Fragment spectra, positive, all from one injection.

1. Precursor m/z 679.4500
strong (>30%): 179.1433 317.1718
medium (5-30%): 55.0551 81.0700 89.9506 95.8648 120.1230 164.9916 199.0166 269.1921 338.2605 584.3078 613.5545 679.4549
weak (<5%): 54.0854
By mass alone: 81.0700 C6H9+, 55.0551 C4H7+. Observed at 363 s.

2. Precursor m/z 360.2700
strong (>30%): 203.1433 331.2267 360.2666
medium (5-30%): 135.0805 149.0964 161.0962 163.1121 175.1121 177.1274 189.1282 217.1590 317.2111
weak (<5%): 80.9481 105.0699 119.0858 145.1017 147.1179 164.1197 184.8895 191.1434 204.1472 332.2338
By mass alone: 149.0964 C10H13O+. Observed at 364 s.

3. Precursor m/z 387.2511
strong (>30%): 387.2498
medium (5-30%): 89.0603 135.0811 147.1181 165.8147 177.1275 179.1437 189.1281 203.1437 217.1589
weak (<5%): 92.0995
Ion formula probably C22H36NaO4+. Another ion of the same compound would help confirm this. Observed at 368 s.

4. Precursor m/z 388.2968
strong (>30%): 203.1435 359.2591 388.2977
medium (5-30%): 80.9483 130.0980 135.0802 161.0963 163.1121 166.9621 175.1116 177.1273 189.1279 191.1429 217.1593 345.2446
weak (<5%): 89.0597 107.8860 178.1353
Tentative formulas, best first: C23H38N3O2+, score 0.22; C21H43NO3P+, score 0.16. Observed at 378 s.

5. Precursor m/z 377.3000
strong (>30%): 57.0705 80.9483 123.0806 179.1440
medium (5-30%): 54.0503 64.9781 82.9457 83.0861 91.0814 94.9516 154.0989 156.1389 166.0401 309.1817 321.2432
By mass alone: 156.1389 C9H18NO+, 83.0861 C6H11+, 57.0705 C4H9+. Tentative formulas, best first: C19H41N2O5+, score 0.16. Observed at 393 s.

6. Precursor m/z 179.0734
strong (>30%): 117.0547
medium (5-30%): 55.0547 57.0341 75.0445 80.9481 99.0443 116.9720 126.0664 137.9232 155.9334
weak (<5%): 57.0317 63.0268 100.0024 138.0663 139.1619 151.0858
Composition C7H15O3S+; not identified further. Observed at 399 s.
Candidates for C7H15O3S [M]+, with the chance of each: (4-carboxy-3-hydroxybutyl)-dimethylsulfanium, C[S+](C)CCC(O)CC(=O)O (0.30); 4-dimethylsulfonio-2-methoxybutyrate, COC(CC[S+](C)C)C(=O)O (0.06); something else (0.64)

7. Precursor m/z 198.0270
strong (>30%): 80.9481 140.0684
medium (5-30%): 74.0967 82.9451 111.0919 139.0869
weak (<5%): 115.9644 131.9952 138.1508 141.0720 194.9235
No annotation. Observed at 412 s.

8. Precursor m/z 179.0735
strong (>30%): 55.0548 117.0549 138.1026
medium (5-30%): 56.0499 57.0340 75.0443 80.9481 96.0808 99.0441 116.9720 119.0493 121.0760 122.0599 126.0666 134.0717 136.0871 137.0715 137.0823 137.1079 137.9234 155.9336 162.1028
Ion formula probably C7H15O3S+. Observed at 420 s.

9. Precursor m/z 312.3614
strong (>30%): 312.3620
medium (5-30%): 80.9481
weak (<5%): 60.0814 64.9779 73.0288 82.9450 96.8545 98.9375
By mass alone: 73.0288 C3H5O2+, 60.0814 C3H10N+. Observed at 433 s.

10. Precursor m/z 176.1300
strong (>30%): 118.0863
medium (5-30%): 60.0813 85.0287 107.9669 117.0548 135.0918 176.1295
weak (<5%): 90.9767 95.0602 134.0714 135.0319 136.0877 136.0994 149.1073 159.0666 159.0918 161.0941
By mass alone: 135.0918 C8H11N2+, 118.0863 C5H12NO2+, 117.0548 C5H9O3+, 60.0813 C3H10N+. Observed at 485 s.

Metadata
Source given for the study: environmental samples
Instrument: Q Exactive
Preparation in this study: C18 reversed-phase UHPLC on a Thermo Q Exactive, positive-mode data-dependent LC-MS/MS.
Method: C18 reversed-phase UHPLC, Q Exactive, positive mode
Title: EMP 500 Metabolomics
